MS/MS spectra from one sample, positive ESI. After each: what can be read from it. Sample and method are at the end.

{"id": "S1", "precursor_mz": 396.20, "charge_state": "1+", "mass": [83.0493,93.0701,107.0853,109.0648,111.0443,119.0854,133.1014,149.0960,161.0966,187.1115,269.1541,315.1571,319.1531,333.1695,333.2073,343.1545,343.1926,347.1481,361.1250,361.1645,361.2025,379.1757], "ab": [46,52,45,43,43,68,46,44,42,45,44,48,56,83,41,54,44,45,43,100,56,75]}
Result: By mass alone: 133.1014 C10H13+, 119.0854 C9H11+, 93.0701 C7H9+. Formula: undetermined. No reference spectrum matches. tR 7.4 min.

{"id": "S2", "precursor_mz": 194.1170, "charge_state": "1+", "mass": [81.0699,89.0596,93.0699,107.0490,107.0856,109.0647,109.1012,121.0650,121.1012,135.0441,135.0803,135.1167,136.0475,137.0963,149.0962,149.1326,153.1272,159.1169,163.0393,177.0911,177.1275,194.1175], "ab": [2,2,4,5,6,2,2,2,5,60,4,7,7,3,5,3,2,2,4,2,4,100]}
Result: By mass alone: 135.1167 C10H15+, 121.1012 C9H13+, 107.0856 C8H11+, 93.0699 C7H9+. Formula: undetermined. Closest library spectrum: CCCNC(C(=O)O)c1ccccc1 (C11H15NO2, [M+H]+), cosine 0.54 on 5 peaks; too weak to name it. tR 7.5 min.

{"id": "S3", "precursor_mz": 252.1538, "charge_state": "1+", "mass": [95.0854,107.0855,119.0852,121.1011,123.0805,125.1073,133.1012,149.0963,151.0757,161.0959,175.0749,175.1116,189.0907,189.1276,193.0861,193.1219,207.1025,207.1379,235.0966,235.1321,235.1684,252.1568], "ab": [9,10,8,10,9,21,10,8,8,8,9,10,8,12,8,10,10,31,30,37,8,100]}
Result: By mass alone: 133.1012 C10H13+, 125.1073 C7H13N2+, 121.1011 C9H13+, 107.0855 C8H11+, 95.0854 C7H11+. Formula: undetermined. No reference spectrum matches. tR 7.5 min.

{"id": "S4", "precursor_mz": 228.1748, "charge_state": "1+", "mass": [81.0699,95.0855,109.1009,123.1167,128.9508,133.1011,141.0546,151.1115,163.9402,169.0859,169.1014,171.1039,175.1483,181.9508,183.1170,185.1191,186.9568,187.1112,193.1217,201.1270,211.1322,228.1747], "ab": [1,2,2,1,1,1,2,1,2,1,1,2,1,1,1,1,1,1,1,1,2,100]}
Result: By mass alone: 169.1014 C13H13+, 133.1011 C10H13+, 95.0855 C7H11+, 81.0699 C6H9+. Formula: undetermined. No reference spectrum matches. tR 7.6 min.

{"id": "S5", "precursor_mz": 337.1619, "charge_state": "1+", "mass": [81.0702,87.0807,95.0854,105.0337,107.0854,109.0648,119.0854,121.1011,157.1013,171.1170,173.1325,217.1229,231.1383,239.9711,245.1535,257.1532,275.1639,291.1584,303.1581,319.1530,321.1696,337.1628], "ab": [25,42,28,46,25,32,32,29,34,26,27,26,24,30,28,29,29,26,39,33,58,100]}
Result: By mass alone: 171.1170 C13H15+, 157.1013 C12H13+, 121.1011 C9H13+, 119.0854 C9H11+, 107.0854 C8H11+, 81.0702 C6H9+. Formula: undetermined. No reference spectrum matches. tR 7.6 min.

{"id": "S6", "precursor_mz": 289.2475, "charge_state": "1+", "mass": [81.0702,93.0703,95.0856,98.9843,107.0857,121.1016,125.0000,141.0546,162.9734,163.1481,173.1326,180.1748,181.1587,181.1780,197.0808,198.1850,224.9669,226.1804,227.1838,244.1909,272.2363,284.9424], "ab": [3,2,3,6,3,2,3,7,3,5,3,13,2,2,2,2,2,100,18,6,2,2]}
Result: Formula: undetermined. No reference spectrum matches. tR 7.4 min.

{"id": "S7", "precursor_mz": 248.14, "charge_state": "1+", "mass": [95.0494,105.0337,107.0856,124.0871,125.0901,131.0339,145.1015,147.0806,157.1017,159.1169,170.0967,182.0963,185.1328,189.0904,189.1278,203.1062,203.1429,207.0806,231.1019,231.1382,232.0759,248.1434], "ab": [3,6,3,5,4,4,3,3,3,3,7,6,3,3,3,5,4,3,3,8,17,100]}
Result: By mass alone: 170.0967 C12H12N+, 159.1169 C12H15+, 157.1017 C12H13+, 145.1015 C11H13+, 107.0856 C8H11+. Formula: undetermined. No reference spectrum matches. tR 7.5 min.

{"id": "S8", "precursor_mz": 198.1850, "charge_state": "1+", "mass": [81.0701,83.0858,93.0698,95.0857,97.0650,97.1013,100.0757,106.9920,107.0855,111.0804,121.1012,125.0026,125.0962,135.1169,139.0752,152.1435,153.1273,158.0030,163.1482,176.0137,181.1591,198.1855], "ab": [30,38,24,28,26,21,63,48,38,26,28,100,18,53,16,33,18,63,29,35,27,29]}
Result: By mass alone: 152.1435 C10H18N+, 97.1013 C7H13+, 95.0857 C7H11+, 83.0858 C6H11+, 81.0701 C6H9+. Formula: undetermined. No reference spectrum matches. tR 7.4 min.

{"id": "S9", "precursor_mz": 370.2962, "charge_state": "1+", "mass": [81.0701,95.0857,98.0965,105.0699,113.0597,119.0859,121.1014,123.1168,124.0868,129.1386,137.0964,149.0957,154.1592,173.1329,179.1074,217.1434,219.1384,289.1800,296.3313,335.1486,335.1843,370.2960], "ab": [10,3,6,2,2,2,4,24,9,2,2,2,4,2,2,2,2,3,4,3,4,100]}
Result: By mass alone: 154.1592 C10H20N+, 129.1386 C7H17N2+, 123.1168 C9H15+, 121.1014 C9H13+, 119.0859 C9H11+, 105.0699 C8H9+, 98.0965 C6H12N+, 95.0857 C7H11+, 81.0701 C6H9+. Formula: undetermined. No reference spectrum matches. tR 7.6 min.

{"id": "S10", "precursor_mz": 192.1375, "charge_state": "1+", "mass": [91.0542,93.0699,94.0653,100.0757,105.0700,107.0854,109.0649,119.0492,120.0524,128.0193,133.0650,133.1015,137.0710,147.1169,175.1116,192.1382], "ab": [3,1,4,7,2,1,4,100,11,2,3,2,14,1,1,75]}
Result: Formula: undetermined. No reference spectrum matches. tR 7.6 min.

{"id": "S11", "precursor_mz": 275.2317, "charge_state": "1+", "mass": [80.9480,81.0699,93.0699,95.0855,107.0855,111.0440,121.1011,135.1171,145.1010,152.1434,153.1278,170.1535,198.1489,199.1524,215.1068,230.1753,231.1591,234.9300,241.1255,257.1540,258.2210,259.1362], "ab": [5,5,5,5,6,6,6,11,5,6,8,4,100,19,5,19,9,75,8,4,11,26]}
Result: Formula: undetermined. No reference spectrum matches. tR 7.5 min.

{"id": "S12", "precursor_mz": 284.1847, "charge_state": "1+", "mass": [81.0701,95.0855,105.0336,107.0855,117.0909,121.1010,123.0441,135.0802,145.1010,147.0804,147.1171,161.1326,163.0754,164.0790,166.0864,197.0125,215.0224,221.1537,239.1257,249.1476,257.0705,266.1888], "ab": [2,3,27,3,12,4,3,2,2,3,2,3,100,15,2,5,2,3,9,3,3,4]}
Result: Formula: undetermined. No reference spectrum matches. tR 7.6 min.

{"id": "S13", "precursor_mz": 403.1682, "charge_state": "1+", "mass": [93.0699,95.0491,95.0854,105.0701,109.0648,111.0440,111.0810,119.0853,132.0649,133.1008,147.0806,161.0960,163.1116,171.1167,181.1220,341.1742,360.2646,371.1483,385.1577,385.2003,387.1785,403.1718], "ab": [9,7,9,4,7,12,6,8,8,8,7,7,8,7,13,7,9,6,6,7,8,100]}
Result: By mass alone: 132.0649 C5H10NO3+, 105.0701 C8H9+, 95.0854 C7H11+, 93.0699 C7H9+. Formula: undetermined. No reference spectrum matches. tR 7.5 min.

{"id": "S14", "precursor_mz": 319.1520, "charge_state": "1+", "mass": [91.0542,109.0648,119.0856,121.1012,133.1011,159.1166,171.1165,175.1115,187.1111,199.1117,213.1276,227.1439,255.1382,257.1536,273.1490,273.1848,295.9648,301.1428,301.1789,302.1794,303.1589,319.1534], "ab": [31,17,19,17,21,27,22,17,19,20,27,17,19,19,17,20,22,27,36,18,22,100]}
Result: By mass alone: 133.1011 C10H13+, 121.1012 C9H13+, 119.0856 C9H11+, 91.0542 C7H7+. Often a marker: 91.0542 (benzyl or tropylium); isomers are possible. Formula: undetermined. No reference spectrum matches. tR 7.5 min.

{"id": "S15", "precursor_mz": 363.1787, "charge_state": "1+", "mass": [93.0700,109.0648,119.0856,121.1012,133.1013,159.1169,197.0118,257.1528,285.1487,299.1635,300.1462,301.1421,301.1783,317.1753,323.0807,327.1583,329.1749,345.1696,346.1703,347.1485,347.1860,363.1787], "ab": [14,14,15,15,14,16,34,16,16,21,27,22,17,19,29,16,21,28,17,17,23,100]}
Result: Likely metal adduct ion. Confidence 0.51. tR 7.4 min.

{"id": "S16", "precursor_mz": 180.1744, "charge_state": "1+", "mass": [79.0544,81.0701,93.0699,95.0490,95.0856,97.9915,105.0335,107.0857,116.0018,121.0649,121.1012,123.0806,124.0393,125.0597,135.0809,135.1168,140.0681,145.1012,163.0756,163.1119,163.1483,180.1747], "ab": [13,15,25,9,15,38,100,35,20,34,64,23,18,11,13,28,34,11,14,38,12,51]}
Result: By mass alone: 163.1483 C12H19+, 135.1168 C10H15+, 121.1012 C9H13+, 107.0857 C8H11+, 95.0856 C7H11+, 93.0699 C7H9+, 81.0701 C6H9+, 79.0544 C6H7+. Formula: undetermined. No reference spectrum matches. tR 7.4 min.

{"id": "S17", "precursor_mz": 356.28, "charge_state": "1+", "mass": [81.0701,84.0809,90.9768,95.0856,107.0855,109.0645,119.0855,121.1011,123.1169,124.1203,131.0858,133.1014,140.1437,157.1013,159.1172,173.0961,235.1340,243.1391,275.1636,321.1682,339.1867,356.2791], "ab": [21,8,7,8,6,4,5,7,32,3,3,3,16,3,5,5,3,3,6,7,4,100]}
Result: By mass alone: 140.1437 C9H18N+, 133.1014 C10H13+, 131.0858 C10H11+, 123.1169 C9H15+, 121.1011 C9H13+, 119.0855 C9H11+, 107.0855 C8H11+, 95.0856 C7H11+, 84.0809 C5H10N+, 81.0701 C6H9+. Often a marker: 84.0809 (lysine or pipecolate immonium); isomers are possible. Formula: undetermined. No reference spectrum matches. tR 7.5 min.

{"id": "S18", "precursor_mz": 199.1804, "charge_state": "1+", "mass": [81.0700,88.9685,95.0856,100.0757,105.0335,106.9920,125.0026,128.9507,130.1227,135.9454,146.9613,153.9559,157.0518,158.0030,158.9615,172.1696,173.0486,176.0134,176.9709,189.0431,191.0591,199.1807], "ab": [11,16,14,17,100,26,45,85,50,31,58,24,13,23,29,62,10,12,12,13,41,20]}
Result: By mass alone: 95.0856 C7H11+, 81.0700 C6H9+. Formula: undetermined. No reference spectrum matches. tR 7.5 min.

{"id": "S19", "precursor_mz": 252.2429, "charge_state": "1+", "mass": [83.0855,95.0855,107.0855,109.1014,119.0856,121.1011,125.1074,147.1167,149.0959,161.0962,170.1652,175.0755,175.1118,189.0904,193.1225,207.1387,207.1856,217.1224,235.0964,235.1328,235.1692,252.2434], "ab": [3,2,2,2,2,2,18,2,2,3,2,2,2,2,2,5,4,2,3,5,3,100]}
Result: By mass alone: 125.1074 C7H13N2+, 121.1011 C9H13+, 109.1014 C8H13+, 107.0855 C8H11+, 95.0855 C7H11+, 83.0855 C6H11+. Formula: undetermined. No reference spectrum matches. tR 7.5 min.

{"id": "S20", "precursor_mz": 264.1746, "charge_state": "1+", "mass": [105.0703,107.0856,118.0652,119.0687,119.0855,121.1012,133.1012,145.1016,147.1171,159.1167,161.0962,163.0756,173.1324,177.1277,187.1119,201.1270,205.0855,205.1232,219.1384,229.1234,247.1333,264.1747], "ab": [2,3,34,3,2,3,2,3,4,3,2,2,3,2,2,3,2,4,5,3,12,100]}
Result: By mass alone: 159.1167 C12H15+, 147.1171 C11H15+, 145.1016 C11H13+, 133.1012 C10H13+, 121.1012 C9H13+, 119.0855 C9H11+, 118.0652 C8H8N+, 107.0856 C8H11+, 105.0703 C8H9+. Formula: undetermined. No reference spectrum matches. tR 7.5 min.

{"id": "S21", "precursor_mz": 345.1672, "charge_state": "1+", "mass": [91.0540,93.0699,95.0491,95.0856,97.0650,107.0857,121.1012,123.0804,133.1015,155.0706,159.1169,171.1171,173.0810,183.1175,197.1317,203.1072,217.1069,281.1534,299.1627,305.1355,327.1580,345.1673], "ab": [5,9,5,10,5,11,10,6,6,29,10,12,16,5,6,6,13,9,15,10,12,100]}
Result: By mass alone: 171.1171 C13H15+, 159.1169 C12H15+, 133.1015 C10H13+, 121.1012 C9H13+, 107.0857 C8H11+, 95.0856 C7H11+, 93.0699 C7H9+. Formula: undetermined. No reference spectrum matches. tR 7.6 min.

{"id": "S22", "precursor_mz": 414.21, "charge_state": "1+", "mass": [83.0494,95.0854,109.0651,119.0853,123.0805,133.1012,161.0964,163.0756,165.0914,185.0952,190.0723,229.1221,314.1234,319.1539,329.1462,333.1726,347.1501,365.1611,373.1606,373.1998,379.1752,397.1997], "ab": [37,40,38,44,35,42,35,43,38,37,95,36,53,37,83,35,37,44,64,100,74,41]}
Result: By mass alone: 133.1012 C10H13+, 95.0854 C7H11+. Formula: undetermined. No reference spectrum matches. tR 7.5 min.

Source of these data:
Source given for the study: environmental samples
MS platform: Q Exactive
Preparation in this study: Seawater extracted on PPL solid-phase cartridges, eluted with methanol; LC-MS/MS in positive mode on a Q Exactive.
Material: seawater dissolved organic matter
Method: positive mode
Extract: PPL solid-phase extraction
Dataset: Marine DOM Hawaii K-Bay Survey
